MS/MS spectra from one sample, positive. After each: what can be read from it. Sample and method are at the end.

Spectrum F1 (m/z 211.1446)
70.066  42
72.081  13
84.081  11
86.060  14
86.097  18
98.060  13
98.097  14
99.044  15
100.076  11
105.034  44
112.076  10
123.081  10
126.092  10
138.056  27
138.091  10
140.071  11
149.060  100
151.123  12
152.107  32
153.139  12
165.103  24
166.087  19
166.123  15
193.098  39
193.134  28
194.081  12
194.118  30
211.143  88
Likely formula C11H18N2O2 ([M+H]+, ion C11H19N2O2+). Estimated probability 0.76. Elutes at 135 s.
Fragment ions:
- m/z 70.066 C4H8N+
- m/z 72.081 C4H10N+
- m/z 84.081 C5H10N+
- m/z 86.060 C4H8NO+
- m/z 86.097 C5H12N+
- m/z 98.060 C5H8NO+
- m/z 98.097 C6H12N+
- m/z 99.044 C5H7O2+
- m/z 100.076 C5H10NO+
- m/z 105.034 C7H5O+
- m/z 112.076 C6H10NO+
- m/z 123.081 C8H11O+
- m/z 126.092 C7H12NO+
- m/z 138.056 C7H8NO2+
- m/z 138.091 C8H12NO+
- m/z 140.071 C7H10NO2+
- m/z 151.123 C9H15N2+
- m/z 152.107 C9H14NO+
- m/z 153.139 C9H17N2+
- m/z 165.103 C9H13N2O+
- m/z 166.087 C9H12NO2+
- m/z 166.123 C10H16NO+
- m/z 193.134 C11H17N2O+
- m/z 194.118 C11H16NO2+
- m/z 211.143 C11H19N2O2+ (precursor)

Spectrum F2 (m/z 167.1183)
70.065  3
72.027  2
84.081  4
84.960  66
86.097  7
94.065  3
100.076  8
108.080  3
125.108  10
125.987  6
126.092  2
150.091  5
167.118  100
Likely formula C9H14N2O ([M+H]+, ion C9H15N2O+). Elutes at 136 s.

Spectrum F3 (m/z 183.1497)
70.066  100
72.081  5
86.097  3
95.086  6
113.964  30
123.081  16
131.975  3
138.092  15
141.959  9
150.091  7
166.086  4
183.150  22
Tentative composition C10H19N2O+. May be an in-source fragment. Estimated probability 0.59. Elutes at 137 s.
Fragment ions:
- m/z 70.066 C4H8N+
- m/z 72.081 C4H10N+
- m/z 95.086 C7H11+
- m/z 123.081 C8H11O+
- m/z 138.092 C8H12NO+
- m/z 183.150 C10H19N2O+ (precursor)

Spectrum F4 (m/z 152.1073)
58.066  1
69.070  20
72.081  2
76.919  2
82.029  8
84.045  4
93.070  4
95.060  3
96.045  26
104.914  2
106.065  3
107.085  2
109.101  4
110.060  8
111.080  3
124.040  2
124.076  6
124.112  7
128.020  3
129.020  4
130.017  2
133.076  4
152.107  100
Tentative composition C9H14NO+. Estimated probability 0.90. Elutes at 142 s.
Fragment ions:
- m/z 58.066 C3H8N+
- m/z 69.070 C5H9+
- m/z 72.081 C4H10N+
- m/z 82.029 C4H4NO+
- m/z 84.045 C4H6NO+
- m/z 93.070 C7H9+
- m/z 96.045 C5H6NO+
- m/z 106.065 C7H8N+
- m/z 107.085 C8H11+
- m/z 109.101 C8H13+
- m/z 110.060 C6H8NO+
- m/z 111.080 C7H11O+
- m/z 124.076 C7H10NO+
- m/z 124.112 C8H14N+
- m/z 152.107 C9H14NO+ (precursor)

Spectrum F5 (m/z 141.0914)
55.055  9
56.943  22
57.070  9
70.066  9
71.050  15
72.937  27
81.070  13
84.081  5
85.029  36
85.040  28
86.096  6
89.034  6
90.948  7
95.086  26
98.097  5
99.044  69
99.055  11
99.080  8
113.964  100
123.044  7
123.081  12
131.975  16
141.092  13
Likely formula C8H12O2 ([M+H]+, ion C8H13O2+). Elutes at 142 s.

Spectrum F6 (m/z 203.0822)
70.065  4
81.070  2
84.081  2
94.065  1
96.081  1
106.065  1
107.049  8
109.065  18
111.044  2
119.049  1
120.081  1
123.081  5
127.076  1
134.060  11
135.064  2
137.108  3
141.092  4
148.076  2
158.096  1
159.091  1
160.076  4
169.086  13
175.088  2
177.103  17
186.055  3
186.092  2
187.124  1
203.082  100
Tentative composition C11H11N2O2+. The call may need more than this one scan. Elutes at 144 s.

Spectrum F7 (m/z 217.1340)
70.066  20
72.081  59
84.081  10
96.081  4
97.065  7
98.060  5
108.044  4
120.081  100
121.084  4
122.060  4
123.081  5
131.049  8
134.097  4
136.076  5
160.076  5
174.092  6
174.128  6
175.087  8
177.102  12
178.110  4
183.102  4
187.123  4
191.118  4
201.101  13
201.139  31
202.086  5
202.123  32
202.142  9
Tentative composition C13H17N2O+. Estimated probability 0.75. Elutes at 145 s.
Fragment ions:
- m/z 70.066 C4H8N+
- m/z 72.081 C4H10N+
- m/z 84.081 C5H10N+
- m/z 97.065 C6H9O+
- m/z 98.060 C5H8NO+
- m/z 120.081 C8H10N+
- m/z 123.081 C8H11O+
- m/z 131.049 C9H7O+
- m/z 134.097 C9H12N+
- m/z 136.076 C8H10NO+
- m/z 160.076 C10H10NO+
- m/z 174.092 C11H12NO+
- m/z 174.128 C12H16N+
- m/z 175.087 C10H11N2O+
- m/z 177.102 C10H13N2O+
- m/z 191.118 C11H15N2O+

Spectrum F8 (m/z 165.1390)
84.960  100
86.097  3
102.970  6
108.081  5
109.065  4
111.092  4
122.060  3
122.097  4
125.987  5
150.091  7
Composition C10H17N2+; not identified further. A better scan would help confirm this. Some main peaks are unassigned, so the spectrum may be mixed. Elutes at 147 s.

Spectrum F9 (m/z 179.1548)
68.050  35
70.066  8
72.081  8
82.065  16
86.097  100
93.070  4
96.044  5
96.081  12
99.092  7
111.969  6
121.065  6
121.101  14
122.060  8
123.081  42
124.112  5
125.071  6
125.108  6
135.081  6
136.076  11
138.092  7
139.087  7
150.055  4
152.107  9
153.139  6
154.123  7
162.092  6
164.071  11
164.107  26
Likely formula C11H18N2 ([M+H]+, ion C11H19N2+). A better scan would help confirm this. Estimated probability 0.74. Elutes at 148 s.
Fragment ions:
- m/z 68.050 C4H6N+
- m/z 70.066 C4H8N+
- m/z 72.081 C4H10N+
- m/z 82.065 C5H8N+
- m/z 86.097 C5H12N+
- m/z 93.070 C7H9+
- m/z 96.081 C6H10N+
- m/z 99.092 C5H11N2+
- m/z 121.101 C9H13+
- m/z 124.112 C8H14N+
- m/z 125.108 C7H13N2+
- m/z 153.139 C9H17N2+

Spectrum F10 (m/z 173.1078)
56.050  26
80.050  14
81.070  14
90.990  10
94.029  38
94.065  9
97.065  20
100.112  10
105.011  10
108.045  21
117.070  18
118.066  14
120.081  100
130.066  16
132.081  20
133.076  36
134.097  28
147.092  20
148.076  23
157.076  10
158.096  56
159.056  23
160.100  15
Tentative composition C11H13N2+. A better scan would help confirm this. Estimated probability 0.72. Elutes at 149 s.
Fragment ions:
- m/z 56.050 C3H6N+
- m/z 80.050 C5H6N+
- m/z 81.070 C6H9+
- m/z 94.065 C6H8N+
- m/z 117.070 C9H9+
- m/z 118.066 C8H8N+
- m/z 120.081 C8H10N+
- m/z 130.066 C9H8N+
- m/z 132.081 C9H10N+
- m/z 133.076 C8H9N2+
- m/z 134.097 C9H12N+
- m/z 147.092 C9H11N2+
- m/z 157.076 C10H9N2+

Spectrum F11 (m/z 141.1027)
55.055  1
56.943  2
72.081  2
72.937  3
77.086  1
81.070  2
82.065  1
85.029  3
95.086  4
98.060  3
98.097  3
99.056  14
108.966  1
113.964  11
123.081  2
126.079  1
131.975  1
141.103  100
Likely formula C7H12N2O ([M+H]+, ion C7H13N2O+). Elutes at 149 s.

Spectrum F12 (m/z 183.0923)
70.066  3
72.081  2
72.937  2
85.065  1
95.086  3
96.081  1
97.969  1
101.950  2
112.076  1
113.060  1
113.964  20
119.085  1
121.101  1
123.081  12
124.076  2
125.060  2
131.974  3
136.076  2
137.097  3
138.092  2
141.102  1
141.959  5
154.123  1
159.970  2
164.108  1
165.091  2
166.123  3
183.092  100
Fragments with one fitting formula: 121.101 C9H13+, 119.085 C9H11+, 95.086 C7H11+. No confident formula. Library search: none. Elutes at 149 s.

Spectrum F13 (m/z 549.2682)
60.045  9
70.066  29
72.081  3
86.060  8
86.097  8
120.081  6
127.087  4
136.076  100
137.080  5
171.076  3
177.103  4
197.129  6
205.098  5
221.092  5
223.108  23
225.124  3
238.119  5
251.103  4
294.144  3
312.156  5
Fragments with one fitting formula: 136.076 C8H10NO+, 120.081 C8H10N+, 86.097 C5H12N+, 86.060 C4H8NO+, 70.066 C4H8N+, 60.045 C2H6NO+. No confident formula. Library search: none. Elutes at 151 s.

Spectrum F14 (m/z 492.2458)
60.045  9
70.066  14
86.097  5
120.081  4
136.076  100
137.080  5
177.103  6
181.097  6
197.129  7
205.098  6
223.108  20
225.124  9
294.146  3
Likely formula C23H33N5O7 ([M+H]+, ion C23H34N5O7+). Estimated probability 0.73. Elutes at 152 s.
Fragment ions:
- m/z 60.045 C2H6NO+
- m/z 70.066 C4H8N+
- m/z 86.097 C5H12N+
- m/z 136.076 C8H10NO+
- m/z 177.103 C10H13N2O+
- m/z 181.097 C9H13N2O2+
- m/z 197.129 C10H17N2O2+
- m/z 205.098 C11H13N2O2+
- m/z 223.108 C11H15N2O3+
- m/z 225.124 C11H17N2O3+

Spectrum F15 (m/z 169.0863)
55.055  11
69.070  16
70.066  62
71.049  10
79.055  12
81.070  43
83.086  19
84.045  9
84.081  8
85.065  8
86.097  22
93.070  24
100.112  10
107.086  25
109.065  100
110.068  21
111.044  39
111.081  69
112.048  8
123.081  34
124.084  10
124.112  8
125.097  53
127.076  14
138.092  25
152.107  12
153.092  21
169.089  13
Losses from the precursor: CO2 to 125.097, CH2O2 to 123.081, C2H4O2 to 109.065, C3H2O3 to 83.086. Fragments with one fitting formula: 153.092 C9H13O2+, 127.076 C7H11O2+, 125.097 C8H13O+, 123.081 C8H11O+, 111.081 C7H11O+, 111.044 C6H7O2+, 109.065 C7H9O+, 107.086 C8H11+, 93.070 C7H9+, 85.065 C5H9O+, 83.086 C6H11+, 81.070 C6H9+, 79.055 C6H7+, 71.049 C4H7O+, 69.070 C5H9+, 55.055 C4H7+. No confident formula. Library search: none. Elutes at 152 s.

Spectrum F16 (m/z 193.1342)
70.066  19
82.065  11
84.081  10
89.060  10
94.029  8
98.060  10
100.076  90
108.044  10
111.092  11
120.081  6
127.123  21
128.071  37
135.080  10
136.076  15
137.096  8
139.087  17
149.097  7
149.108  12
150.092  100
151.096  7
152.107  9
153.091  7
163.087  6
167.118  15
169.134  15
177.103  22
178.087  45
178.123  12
Tentative composition C11H17N2O+. Estimated probability 0.88. Elutes at 152 s.
Fragment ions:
- m/z 70.066 C4H8N+
- m/z 82.065 C5H8N+
- m/z 84.081 C5H10N+
- m/z 94.029 C5H4NO+
- m/z 98.060 C5H8NO+
- m/z 100.076 C5H10NO+
- m/z 108.044 C6H6NO+
- m/z 111.092 C6H11N2+
- m/z 120.081 C8H10N+
- m/z 127.123 C7H15N2+
- m/z 135.080 C9H11O+
- m/z 136.076 C8H10NO+
- m/z 137.096 C9H13O+
- m/z 139.087 C7H11N2O+
- m/z 149.097 C10H13O+
- m/z 149.108 C9H13N2+
- m/z 150.092 C9H12NO+
- m/z 152.107 C9H14NO+
- m/z 163.087 C9H11N2O+
- m/z 167.118 C9H15N2O+
- m/z 177.103 C10H13N2O+

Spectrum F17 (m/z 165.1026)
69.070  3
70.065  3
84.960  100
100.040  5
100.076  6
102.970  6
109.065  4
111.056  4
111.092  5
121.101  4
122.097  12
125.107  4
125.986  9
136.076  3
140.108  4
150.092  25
Tentative composition C9H13N2O+. A better scan would help confirm this. Some main peaks are unassigned, so the spectrum may be mixed. Elutes at 152 s.

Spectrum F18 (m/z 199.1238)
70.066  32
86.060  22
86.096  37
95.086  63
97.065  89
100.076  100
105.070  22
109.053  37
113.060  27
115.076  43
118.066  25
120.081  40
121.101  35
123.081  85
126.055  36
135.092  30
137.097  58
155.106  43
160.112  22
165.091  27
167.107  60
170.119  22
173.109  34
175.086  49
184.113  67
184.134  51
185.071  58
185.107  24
Tentative composition C13H15N2+. This ion alone may not settle the call. Some main peaks are unassigned, so the spectrum may be mixed. Elutes at 152 s.

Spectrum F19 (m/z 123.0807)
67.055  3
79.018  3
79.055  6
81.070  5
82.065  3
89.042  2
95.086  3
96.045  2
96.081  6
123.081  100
Likely formula C8H10O ([M+H]+, ion C8H11O+). Estimated probability 0.84. Elutes at 153 s.
Fragment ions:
- m/z 67.055 C5H7+
- m/z 79.018 C5H3O+
- m/z 79.055 C6H7+
- m/z 81.070 C6H9+
- m/z 95.086 C7H11+
- m/z 123.081 C8H11O+ (precursor)

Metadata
Sample origin: Homo sapiens
Mass spectrometer: Q Exactive
This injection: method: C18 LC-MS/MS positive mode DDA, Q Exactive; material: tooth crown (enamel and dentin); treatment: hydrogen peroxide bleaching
Data set: phase 3 300 human teeth samples
Keywords: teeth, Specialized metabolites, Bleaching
